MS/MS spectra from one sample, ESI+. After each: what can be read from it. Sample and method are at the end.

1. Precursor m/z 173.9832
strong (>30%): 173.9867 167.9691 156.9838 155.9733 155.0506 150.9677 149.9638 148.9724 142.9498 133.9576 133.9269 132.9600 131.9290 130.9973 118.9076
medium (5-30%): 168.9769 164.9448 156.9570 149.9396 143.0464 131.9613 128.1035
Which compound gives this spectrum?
Reads as inorganic or metal-containing ion. tR 3.1 min.

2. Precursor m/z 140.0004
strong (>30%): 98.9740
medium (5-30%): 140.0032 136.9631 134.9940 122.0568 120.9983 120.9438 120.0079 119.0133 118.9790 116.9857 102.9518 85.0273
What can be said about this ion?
The ion is C2H6NO4S+. This scan alone may not settle the call. tR 3.2 min.

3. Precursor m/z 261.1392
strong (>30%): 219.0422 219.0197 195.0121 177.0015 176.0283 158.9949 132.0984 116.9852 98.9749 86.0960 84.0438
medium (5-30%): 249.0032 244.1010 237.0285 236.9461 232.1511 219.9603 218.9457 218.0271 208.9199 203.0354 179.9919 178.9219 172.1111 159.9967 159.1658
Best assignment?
Not annotated. tR 3.2 min.

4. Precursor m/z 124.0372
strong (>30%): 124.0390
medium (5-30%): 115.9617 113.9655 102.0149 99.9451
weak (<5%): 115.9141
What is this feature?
Reads as inorganic or metal-containing ion. This scan alone may not settle the call. tR 3.3 min.

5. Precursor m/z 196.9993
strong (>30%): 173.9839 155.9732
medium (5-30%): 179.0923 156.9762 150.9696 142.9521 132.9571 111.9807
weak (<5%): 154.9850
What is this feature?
Reads as inorganic or metal-containing ion. tR 3.4 min.

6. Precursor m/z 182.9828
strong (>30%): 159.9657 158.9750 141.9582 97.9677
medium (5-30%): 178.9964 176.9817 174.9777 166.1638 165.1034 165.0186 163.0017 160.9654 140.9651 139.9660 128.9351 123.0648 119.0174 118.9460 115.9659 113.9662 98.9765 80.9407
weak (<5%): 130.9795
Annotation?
Reads as inorganic or metal-containing ion. tR 3.4 min.

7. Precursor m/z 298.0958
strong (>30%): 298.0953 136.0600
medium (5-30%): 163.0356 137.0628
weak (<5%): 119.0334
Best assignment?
The ion is C11H16N5O3S+. This scan alone may not settle the call. tR 3.4 min.

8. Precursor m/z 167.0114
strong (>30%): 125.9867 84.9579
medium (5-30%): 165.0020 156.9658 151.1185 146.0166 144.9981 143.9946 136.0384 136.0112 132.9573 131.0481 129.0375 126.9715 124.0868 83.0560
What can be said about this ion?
Reads as inorganic or metal-containing ion. This scan alone may not settle the call. tR 3.5 min.

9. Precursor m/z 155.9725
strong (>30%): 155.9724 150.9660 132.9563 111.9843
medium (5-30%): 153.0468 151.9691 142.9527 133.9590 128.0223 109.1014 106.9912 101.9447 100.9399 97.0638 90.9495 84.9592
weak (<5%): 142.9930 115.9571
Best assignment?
Reads as inorganic or metal-containing ion. tR 3.6 min.

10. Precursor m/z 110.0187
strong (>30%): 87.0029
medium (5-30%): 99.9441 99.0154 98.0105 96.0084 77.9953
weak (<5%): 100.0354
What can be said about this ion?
Probably not a sample metabolite as such: magnesium adduct ion, MgC2H7O2Na+. tR 3.7 min.

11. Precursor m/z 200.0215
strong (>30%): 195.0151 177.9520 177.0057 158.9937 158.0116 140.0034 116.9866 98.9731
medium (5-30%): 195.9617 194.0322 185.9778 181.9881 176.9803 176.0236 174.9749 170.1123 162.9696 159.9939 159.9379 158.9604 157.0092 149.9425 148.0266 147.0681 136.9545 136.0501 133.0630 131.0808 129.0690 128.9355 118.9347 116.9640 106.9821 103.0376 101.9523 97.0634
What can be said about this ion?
Probably not a sample metabolite as such: calcium adduct ion, CaC6H10NO4+. tR 3.7 min.

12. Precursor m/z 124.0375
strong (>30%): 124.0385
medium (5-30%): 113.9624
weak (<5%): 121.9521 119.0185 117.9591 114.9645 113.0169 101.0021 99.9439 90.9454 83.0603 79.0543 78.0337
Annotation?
Reads as inorganic or metal-containing ion. This scan alone may not settle the call. tR 3.8 min.

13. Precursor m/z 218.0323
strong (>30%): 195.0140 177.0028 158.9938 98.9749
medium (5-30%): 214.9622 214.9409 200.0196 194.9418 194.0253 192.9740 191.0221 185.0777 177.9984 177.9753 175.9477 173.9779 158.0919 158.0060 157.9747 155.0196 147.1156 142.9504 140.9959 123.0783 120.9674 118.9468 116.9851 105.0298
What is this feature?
Neutral losses: HCN to 191.0221. Peaks explained: 158.9938 C5H4ClN2O2+, 105.0298 C2H5N2O3+, 98.9749 C3ClN2+. Ion formula probably C7H9ClN3O3+. tR 3.8 min.

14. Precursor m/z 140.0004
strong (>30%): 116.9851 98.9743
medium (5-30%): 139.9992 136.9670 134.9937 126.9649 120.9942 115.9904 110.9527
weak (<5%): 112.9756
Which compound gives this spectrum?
Reads as inorganic or metal-containing ion. tR 3.8 min.

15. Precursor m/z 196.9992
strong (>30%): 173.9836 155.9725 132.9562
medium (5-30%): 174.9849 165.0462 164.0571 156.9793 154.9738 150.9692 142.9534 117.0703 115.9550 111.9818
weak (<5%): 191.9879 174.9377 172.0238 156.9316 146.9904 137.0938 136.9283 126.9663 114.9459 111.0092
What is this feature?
Reads as inorganic or metal-containing ion. tR 3.9 min.

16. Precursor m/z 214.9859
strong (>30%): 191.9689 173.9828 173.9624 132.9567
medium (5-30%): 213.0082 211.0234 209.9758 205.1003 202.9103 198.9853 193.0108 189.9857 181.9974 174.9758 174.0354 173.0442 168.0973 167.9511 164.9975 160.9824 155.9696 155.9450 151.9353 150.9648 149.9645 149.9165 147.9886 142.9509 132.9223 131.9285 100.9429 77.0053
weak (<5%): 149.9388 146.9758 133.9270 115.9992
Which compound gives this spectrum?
Reads as inorganic or metal-containing ion. This scan alone may not settle the call. tR 4.0 min.

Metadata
Sample origin: Mus musculus
MS platform: maXis
This injection: health: autism spectrum disorder model
Data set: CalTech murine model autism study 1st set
